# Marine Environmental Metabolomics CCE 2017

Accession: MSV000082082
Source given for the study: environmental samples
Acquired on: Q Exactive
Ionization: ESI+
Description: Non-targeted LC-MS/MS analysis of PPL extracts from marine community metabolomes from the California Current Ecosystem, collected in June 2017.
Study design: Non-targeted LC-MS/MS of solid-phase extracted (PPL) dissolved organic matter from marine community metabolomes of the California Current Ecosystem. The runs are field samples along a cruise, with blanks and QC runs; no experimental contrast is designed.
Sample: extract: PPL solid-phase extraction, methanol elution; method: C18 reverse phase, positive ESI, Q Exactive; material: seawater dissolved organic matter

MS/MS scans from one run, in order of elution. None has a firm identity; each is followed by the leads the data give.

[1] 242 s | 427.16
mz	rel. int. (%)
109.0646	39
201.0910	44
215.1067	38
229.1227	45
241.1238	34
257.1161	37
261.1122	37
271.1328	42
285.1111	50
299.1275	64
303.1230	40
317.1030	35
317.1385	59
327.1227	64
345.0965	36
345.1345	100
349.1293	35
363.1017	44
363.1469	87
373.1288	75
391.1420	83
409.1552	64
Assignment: Low-mass fragments fit 109.0646 C7H9O+. No confident formula. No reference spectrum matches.

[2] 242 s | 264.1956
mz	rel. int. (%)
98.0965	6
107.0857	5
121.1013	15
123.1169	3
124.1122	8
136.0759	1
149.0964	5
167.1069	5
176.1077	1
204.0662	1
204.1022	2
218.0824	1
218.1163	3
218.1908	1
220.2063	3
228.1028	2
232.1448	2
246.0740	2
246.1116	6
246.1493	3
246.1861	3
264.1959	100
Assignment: Low-mass fragments fit 167.1069 C10H15O2+, 149.0964 C10H13O+, 136.0759 C8H10NO+, 124.1122 C8H14N+, 123.1169 C9H15+, 121.1013 C9H13+, 107.0857 C8H11+, 98.0965 C6H12N+. No confident formula. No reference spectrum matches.

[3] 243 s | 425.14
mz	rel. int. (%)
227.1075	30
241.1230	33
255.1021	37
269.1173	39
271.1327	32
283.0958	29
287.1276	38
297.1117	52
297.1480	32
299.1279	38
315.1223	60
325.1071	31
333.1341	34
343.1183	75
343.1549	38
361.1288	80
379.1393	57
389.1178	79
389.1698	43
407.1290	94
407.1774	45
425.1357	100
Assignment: Likely calcium adduct ion: CaC15H31NO8S+. This scan alone may not settle the call.

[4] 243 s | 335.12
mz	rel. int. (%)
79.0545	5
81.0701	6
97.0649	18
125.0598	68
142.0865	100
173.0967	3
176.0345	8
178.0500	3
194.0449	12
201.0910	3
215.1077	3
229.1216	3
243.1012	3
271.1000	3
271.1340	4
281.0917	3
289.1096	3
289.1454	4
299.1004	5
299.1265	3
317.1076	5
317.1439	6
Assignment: Low-mass fragments fit 142.0865 C7H12NO2+, 125.0598 C7H9O2+, 97.0649 C6H9O+, 81.0701 C6H9+, 79.0545 C6H7+. No confident formula. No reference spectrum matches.

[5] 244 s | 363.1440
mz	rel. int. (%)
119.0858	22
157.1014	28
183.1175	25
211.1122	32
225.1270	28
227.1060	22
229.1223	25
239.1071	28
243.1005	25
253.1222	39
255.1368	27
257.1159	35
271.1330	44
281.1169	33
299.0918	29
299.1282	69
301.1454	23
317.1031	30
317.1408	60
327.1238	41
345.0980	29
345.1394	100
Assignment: Low-mass fragments fit 157.1014 C12H13+, 119.0858 C9H11+. No confident formula. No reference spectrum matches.

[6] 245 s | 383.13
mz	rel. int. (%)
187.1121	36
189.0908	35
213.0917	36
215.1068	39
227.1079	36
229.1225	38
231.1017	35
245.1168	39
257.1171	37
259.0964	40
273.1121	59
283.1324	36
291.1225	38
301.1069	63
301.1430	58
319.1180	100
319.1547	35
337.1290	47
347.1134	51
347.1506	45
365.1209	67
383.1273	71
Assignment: Likely calcium adduct ion: CaC18H28O4Cl+.

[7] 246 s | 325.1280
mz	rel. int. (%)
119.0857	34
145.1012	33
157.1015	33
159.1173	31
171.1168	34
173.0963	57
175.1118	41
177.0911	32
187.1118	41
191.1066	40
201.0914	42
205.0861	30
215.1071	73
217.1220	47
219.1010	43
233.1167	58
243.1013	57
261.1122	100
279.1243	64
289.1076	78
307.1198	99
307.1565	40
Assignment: Low-mass fragments fit 159.1173 C12H15+, 157.1015 C12H13+, 119.0857 C9H11+. No confident formula. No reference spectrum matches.

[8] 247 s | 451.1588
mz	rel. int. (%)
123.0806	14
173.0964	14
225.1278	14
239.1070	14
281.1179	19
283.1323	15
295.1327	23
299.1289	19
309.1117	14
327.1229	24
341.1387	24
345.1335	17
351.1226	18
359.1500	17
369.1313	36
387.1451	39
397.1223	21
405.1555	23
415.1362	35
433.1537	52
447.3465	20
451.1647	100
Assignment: Low-mass fragments fit 123.0806 C8H11O+. No confident formula. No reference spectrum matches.

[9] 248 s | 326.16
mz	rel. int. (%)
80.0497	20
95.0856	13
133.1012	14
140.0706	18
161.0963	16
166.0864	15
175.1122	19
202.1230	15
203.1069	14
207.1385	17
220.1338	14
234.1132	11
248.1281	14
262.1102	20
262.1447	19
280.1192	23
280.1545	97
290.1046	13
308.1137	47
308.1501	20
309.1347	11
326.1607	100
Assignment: Low-mass fragments fit 140.0706 C7H10NO2+, 133.1012 C10H13+, 95.0856 C7H11+, 80.0497 C5H6N+. No confident formula. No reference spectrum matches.

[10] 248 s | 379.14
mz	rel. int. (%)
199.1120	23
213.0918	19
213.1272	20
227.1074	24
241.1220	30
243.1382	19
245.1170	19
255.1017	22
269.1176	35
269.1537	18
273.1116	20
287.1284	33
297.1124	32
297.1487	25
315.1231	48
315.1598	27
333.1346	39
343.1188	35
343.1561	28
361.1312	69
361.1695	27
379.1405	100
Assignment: No confident formula. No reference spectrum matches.

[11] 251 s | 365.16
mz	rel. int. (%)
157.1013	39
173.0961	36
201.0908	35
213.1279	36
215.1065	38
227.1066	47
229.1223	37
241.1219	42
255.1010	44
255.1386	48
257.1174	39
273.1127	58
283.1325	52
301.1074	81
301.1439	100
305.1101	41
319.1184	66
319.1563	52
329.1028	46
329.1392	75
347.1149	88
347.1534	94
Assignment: Low-mass fragments fit 157.1013 C12H13+. No confident formula. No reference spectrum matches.

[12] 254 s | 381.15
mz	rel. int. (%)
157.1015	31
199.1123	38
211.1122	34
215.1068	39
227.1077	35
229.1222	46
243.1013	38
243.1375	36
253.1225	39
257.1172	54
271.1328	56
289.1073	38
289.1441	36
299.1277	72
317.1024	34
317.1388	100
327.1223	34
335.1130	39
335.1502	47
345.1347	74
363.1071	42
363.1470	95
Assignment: Likely calcium adduct ion: CaC14H31NO6S+.

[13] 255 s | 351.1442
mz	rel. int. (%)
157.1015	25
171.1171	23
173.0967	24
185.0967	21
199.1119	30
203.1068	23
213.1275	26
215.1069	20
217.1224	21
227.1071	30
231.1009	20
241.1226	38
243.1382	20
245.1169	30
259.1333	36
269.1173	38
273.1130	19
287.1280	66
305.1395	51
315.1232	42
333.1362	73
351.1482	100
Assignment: Low-mass fragments fit 171.1171 C13H15+, 157.1015 C12H13+. No confident formula. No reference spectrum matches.

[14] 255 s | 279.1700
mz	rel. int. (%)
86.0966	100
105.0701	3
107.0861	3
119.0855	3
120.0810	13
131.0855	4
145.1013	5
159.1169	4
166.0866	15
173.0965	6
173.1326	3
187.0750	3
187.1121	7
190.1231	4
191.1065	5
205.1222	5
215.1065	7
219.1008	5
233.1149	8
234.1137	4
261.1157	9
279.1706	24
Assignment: Low-mass fragments fit 166.0866 C9H12NO2+, 120.0810 C8H10N+, 86.0966 C5H12N+. No confident formula. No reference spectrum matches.

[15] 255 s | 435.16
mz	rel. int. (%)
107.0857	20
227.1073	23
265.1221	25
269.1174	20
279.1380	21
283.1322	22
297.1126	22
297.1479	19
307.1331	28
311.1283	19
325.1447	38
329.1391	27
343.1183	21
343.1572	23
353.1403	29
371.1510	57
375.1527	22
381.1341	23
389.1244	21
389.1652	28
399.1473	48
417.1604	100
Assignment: Likely calcium adduct ion: CaC17H33NO7S+.

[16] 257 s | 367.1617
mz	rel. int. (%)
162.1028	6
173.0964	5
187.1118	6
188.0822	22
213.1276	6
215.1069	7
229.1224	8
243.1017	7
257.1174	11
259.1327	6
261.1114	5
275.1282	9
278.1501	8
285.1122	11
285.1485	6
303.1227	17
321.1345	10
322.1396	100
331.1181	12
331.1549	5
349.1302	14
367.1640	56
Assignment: Low-mass fragments fit 162.1028 C9H12N3+. No confident formula. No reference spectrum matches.

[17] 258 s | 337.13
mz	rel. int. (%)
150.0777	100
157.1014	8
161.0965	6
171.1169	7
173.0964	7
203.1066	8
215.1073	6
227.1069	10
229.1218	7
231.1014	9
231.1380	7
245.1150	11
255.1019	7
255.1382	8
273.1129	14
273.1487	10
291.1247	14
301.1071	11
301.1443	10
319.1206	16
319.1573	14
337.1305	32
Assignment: Likely calcium adduct ion: CaC14H26O5Na+.

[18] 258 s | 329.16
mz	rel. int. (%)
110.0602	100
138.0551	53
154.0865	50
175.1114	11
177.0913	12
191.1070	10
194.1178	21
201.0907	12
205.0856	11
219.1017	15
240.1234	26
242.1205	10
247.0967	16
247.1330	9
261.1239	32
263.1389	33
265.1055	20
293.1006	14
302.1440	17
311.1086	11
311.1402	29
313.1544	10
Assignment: Low-mass fragments fit 154.0865 C8H12NO2+, 138.0551 C7H8NO2+, 110.0602 C6H8NO+. No confident formula. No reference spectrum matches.

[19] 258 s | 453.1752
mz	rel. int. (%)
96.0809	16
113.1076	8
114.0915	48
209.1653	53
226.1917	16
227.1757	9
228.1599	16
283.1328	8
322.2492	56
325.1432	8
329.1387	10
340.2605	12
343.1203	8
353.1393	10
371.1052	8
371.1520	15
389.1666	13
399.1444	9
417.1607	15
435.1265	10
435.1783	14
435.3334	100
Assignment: Low-mass fragments fit 114.0915 C6H12NO+, 113.1076 C6H13N2+, 96.0809 C6H10N+. No confident formula. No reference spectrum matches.

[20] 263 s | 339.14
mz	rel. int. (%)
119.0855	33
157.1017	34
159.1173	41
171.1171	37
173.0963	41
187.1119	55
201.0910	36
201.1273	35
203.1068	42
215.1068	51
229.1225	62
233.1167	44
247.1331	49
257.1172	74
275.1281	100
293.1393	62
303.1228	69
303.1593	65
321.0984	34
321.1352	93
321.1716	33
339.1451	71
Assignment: Likely calcium adduct ion: CaC17H28O2Cl+.

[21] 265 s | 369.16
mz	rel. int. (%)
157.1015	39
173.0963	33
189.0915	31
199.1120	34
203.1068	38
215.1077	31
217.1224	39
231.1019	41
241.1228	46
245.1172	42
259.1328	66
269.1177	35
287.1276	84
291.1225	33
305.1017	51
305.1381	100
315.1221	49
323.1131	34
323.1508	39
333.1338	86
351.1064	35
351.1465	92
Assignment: Low-mass fragments fit 157.1015 C12H13+. No confident formula. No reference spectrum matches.

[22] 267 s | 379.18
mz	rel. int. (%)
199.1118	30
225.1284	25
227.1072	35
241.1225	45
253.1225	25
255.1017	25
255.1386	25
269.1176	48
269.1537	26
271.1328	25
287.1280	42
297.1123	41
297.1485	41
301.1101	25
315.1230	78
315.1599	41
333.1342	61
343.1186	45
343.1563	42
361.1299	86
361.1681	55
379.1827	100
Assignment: No confident formula. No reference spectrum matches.
